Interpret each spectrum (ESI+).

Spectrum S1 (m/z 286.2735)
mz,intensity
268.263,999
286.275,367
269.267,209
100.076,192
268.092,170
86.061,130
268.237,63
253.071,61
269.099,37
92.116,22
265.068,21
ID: Precursor loses H2O to 268.263. Composition C17H36NO2+; not identified further. This scan alone may not settle the call. Retention time: 684 s.

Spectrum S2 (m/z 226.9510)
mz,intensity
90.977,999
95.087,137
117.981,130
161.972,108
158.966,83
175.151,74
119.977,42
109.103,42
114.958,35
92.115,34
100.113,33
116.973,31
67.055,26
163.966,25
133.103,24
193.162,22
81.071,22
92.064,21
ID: Likely inorganic or metal-containing ion. Retention time: 685 s.

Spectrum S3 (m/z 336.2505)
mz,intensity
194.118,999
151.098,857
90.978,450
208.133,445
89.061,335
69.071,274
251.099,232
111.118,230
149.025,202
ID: Low-mass fragments fit 111.118 C8H15+, 89.061 C4H9O2+, 69.071 C5H9+. Often a marker: 89.061 (polyethylene glycol unit); isomers are possible. Retention time: 685 s.

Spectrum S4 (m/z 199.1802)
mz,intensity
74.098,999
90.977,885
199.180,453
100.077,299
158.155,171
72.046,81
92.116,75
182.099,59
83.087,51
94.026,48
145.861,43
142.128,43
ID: Best ion formula, uncertain: C11H23N2O+. Retention time: 686 s.
Structure candidates for C11H22N2O [M+H]+, most likely first: 0.49 3-cyclohexyl-1,1-diethylurea, CCN(CC)C(=O)NC1CCCCC1; 0.51 other

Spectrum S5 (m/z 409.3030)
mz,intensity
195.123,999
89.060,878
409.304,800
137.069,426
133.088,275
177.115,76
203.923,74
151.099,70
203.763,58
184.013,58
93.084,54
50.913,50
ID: [M+Na]+ of C21H42N2O4; a weak lead is 3-hydroxyhexadecanoyl ornithine, CCCCCCCCCCCCCC(O)CC(=O)NC(CCCN)C(=O)O or something close to it. Likely class: Carboxylic acids and derivatives. This ion alone may not settle the call. Retention time: 686 s.

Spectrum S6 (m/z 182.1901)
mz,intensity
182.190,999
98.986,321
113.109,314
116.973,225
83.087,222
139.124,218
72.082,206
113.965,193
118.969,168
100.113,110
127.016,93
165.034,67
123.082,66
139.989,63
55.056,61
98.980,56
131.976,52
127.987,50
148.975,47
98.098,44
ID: Fragments: 83.087 C6H11+, 72.082 C4H10N+. Composition C12H24N+; not identified further. Retention time: 686 s.

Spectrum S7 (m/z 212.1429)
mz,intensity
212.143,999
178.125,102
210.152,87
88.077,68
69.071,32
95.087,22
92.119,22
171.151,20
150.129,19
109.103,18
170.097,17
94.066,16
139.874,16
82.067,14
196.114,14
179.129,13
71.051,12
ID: Precursor loses C3H6 to 170.097. Best ion formula, uncertain: C15H18N+. Retention time: 686 s.

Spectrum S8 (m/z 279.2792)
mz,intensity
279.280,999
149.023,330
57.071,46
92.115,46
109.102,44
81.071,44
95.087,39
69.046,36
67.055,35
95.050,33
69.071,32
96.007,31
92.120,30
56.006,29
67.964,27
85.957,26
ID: Low-mass fragments fit 109.102 C8H13+, 81.071 C6H9+, 57.071 C4H9+. Retention time: 687 s.

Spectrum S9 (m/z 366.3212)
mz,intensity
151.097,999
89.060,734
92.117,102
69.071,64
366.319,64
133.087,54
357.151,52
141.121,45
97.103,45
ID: Low-mass fragments fit 89.060 C4H9O2+, 69.071 C5H9+. Often a marker: 89.060 (polyethylene glycol unit); isomers are possible. Retention time: 688 s.

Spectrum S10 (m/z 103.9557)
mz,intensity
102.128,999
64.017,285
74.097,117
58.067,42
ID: Unknown. Retention time: 689 s.

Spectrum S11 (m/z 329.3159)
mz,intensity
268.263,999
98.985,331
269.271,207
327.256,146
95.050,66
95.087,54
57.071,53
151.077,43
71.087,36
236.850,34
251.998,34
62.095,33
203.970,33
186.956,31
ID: [M+H]+ of C19H40N2O2; a weak lead is N,N-dimethyl-3-(tetradecanoylamino)propan-1-amine oxide, CCCCCCCCCCCCCC(=O)NCCC[N+](C)(C)[O-] or something close to it. Likely class: Fatty Acyls. Retention time: 691 s.
Structure candidates for C19H40N2O2 [M+H]+, most likely first: 0.54 N,N-dimethyl-3-(tetradecanoylamino)propan-1-amine oxide, CCCCCCCCCCCCCC(=O)NCCC[N+](C)(C)[O-]; 0.46 other

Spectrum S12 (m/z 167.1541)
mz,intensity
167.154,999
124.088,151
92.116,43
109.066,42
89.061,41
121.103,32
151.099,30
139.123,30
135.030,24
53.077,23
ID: Precursor loses C2H4 to 139.123. Low-mass fragments fit 139.123 C8H15N2+, 121.103 C9H13+. Retention time: 691 s.

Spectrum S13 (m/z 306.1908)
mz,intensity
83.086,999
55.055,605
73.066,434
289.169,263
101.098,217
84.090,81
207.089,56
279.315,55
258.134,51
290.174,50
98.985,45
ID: Peaks explained: 83.086 C6H11+, 55.055 C4H7+. Best ion formula, uncertain: C14H28NO6+. Retention time: 692 s.
Structure candidates for C14H24O6 [M+NH4]+, most likely first: 0.19 1,3,10,12-tetraoxacyclooctadecane-2,11-dione, O=C1OCCCCCCOC(=O)OCCCCCCO1; 0.81 other

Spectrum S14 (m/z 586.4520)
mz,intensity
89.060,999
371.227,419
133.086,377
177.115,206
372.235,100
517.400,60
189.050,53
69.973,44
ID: C29H64NO10+; most likely C29H60O10 as [M+NH4]+. No structure assigned. Retention time: 693 s.

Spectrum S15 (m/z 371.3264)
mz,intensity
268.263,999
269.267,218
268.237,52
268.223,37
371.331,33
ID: Best ion formula, uncertain: C21H43N2O3+. Retention time: 694 s.

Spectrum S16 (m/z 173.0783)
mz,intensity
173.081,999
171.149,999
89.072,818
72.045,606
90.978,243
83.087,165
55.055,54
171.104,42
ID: Best ion formula, uncertain: C6H14NaO4+. This ion alone may not settle the call. Some main peaks are unassigned, so the spectrum may be mixed. Retention time: 694 s.

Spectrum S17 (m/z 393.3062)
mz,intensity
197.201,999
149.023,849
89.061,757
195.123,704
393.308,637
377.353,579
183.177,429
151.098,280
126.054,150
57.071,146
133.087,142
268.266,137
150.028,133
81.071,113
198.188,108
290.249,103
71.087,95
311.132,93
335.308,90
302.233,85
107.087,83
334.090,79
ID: Peaks explained: 197.201 C12H25N2+, 183.177 C12H23O+, 126.054 C4H9NNaO2+. Best ion formula, uncertain: C21H42N2NaO3+. Retention time: 694 s.
Structure candidates for C21H42N2O3 [M+Na]+, most likely first: 0.18 Myristamidopropyl betaine, CCCCCCCCCCCCCC(=O)NCCC[N+](C)(C)CC(=O)[O-]; 0.82 other

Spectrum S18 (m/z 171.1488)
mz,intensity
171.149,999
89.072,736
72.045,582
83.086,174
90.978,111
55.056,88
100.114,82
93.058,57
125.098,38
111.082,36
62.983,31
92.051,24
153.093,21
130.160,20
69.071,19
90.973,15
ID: [M+H]+ of C9H18N2O, probably 3-Cyclohexyl-1,1-dimethylurea, CN(C)C(=O)NC1CCCCC1. Retention time: 696 s.
Structure candidates for C9H18N2O [M+H]+, most likely first: 0.71 3-Cyclohexyl-1,1-dimethylurea, CN(C)C(=O)NC1CCCCC1; 0.29 other

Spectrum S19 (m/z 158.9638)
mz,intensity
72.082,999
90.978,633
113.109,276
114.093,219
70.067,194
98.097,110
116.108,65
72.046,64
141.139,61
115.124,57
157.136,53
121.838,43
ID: Unassigned. Retention time: 696 s.

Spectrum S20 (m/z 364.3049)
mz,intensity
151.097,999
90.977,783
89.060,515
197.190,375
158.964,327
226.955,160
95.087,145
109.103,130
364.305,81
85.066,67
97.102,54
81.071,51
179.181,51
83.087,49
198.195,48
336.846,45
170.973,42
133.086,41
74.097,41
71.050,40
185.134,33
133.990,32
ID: C19H42NO5+; most likely C19H38O5 as [M+NH4]+. No structure assigned. Retention time: 697 s.

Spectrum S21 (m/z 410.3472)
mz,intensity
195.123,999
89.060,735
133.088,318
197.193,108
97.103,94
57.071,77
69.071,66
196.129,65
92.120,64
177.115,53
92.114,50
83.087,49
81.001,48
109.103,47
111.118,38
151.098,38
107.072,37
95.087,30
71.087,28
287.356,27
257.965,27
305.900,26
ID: C21H48NO6+; most likely C21H44O6 as [M+NH4]+. No structure assigned. Retention time: 698 s.

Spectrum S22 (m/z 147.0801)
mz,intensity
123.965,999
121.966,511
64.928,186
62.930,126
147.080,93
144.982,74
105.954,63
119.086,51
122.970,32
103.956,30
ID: Likely inorganic or metal-containing ion. Retention time: 699 s.

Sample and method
Study organism: Law enforcement seizures, Powder
Material: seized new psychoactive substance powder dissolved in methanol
Extract: methanol
Project: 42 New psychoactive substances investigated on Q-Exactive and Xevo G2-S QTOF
